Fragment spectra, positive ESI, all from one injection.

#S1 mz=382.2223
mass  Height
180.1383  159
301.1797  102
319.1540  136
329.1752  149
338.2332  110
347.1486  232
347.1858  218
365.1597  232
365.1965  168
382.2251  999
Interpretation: Losses from the precursor: NH3 to 365.1965, H2O + NH3 to 347.1858, CO2 to 338.2332. Elutes at 200 s.

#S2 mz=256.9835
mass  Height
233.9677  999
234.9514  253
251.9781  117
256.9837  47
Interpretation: Likely inorganic or metal-containing ion. Elutes at 282 s.

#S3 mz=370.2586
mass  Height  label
209.1172  679  C12H17O3+
237.1122  999
255.1226  297  C13H19O5+
293.1748  260  C17H25O4+ loss of C3H11NO
311.1855  680  C17H27O5+ loss of C3H9N
317.1386  83
317.1749  48
329.1400  84
335.1489  174
353.1600  137
Interpretation: Ion C20H36NO5+, likely [M+NH4]+ of C20H32O5; structure open. Elutes at 252 s.

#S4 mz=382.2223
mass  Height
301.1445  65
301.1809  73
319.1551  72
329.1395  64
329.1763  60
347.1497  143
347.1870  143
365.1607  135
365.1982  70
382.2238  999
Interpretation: Ion formula C20H32NO6+; adduct and structure open. This scan alone may not settle the call. Elutes at 179 s.

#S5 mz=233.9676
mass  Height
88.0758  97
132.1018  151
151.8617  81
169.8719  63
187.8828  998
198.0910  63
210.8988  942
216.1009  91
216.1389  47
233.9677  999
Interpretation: No confident match or formula. Elutes at 246 s.

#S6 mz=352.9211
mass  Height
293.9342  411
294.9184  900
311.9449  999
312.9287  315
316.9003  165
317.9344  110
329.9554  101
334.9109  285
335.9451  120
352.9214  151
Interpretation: Likely inorganic or metal-containing ion. Elutes at 211 s.

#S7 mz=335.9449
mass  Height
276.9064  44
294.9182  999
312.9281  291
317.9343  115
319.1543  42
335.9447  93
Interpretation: Likely inorganic or metal-containing ion. Elutes at 289 s.

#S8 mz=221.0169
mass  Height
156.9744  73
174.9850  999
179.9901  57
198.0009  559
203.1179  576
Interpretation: Likely inorganic or metal-containing ion. Elutes at 289 s.

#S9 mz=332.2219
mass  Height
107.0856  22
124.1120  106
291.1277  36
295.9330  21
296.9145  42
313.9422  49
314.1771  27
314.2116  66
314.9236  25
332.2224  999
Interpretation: Losses from the precursor: H2O to 314.2116. Fragments with one fitting formula: 124.1120 C8H14N+, 107.0856 C8H11+. Elutes at 205 s.

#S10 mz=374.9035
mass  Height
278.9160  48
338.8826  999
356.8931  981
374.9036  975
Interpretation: Likely inorganic or metal-containing ion. Elutes at 275 s.

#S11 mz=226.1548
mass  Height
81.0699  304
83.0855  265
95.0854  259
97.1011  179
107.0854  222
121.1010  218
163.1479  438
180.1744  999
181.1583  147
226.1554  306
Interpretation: Tentative composition C11H20N3O2+. Another ion of the same compound would help confirm this. Elutes at 188 s.

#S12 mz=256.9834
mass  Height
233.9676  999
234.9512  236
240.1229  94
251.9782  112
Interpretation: Likely inorganic or metal-containing ion. Elutes at 198 s.

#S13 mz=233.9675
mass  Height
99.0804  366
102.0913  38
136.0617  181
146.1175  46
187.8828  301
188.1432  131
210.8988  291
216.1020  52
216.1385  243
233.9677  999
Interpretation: No annotation. Elutes at 194 s.

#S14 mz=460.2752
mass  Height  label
89.0598  357  C4H9O2+
117.0547  999  C5H9O3+
133.0860  253  C6H13O3+
161.0809  124  C7H13O4+
177.1122  78  C8H17O4+
443.2502  70
Interpretation: Likely COC(=O)COCCOCCOCCOCCOCCOCCOCCOCCO (C19H38O11, [M+NH4]+). Elutes at 265 s.
Possible structures for C19H38O11 [M+NH4]+ (probability): COC(=O)COCCOCCOCCOCCOCCOCCOCCOCCO: 74%; O=C(O)CCOCCOCCOCCOCCOCCOCCOCCOCCO: 5%; none of these: 21%

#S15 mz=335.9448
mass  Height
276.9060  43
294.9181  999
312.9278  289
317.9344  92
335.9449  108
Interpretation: Likely inorganic or metal-containing ion. Elutes at 194 s.

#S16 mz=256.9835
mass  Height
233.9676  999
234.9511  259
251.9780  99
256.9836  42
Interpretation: Likely inorganic or metal-containing ion. Elutes at 242 s.

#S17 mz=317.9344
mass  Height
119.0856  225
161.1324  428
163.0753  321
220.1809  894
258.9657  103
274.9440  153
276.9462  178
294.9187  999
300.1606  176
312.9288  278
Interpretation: Not annotated. Elutes at 301 s.

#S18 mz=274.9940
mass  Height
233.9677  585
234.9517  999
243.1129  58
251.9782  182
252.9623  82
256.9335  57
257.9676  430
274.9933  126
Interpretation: Likely inorganic or metal-containing ion. Elutes at 304 s.

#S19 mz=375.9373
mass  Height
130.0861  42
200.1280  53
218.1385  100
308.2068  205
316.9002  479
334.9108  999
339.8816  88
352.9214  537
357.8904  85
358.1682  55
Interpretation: Likely inorganic or metal-containing ion. Elutes at 184 s.

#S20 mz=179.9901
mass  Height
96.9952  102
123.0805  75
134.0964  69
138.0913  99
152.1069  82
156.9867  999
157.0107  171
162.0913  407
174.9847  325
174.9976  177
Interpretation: Probably not a sample metabolite as such: calcium adduct ion, CaC5H6N3S+. Elutes at 231 s.

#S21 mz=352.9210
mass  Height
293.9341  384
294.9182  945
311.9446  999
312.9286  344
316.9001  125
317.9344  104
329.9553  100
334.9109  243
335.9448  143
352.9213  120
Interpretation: Likely inorganic or metal-containing ion. Elutes at 236 s.

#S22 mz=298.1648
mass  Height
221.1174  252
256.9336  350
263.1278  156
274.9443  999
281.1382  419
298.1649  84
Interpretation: Ion C15H24NO5+, likely [M+NH4]+ of C15H20O5; structure open. Some main peaks are unassigned, so the spectrum may be mixed. Elutes at 273 s.

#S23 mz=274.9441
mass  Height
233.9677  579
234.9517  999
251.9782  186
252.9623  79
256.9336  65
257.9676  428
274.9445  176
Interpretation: Likely inorganic or metal-containing ion. Elutes at 281 s.

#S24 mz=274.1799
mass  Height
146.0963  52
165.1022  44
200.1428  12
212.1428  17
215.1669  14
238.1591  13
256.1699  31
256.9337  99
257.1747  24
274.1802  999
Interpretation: Ion C17H24NO2+, likely [M+H]+ of C17H23NO2; structure open. Elutes at 214 s.

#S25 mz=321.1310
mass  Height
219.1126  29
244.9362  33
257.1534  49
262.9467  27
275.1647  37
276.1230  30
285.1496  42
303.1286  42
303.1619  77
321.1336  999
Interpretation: No confident match or formula. Elutes at 170 s.

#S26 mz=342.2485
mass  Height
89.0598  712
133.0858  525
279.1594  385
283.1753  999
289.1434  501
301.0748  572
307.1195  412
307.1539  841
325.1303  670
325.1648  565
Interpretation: Tentative composition C15H36NO7+. The call may need more than this one scan. Elutes at 172 s.

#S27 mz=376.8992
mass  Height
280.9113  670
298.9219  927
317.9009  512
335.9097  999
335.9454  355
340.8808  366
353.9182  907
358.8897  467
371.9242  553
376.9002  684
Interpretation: Likely inorganic or metal-containing ion. Elutes at 283 s.

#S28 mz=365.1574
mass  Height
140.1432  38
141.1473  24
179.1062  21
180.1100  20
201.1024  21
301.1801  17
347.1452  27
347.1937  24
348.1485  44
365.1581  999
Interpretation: Fragments with one fitting formula: 140.1432 C9H18N+. Elutes at 191 s.

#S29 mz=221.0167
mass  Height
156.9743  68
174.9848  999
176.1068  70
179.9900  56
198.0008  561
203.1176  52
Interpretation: Likely inorganic or metal-containing ion. Elutes at 239 s.

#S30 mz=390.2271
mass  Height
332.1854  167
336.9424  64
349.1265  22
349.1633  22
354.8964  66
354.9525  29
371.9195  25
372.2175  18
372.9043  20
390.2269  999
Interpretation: Tentative composition C22H32NO5+. Elutes at 240 s.

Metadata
Source given for the study: environmental samples
Acquired on: Q Exactive
Material: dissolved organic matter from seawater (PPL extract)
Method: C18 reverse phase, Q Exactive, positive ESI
Extract: solid phase extraction (PPL), methanol
Project: Lab ETNP 2017 and 2018
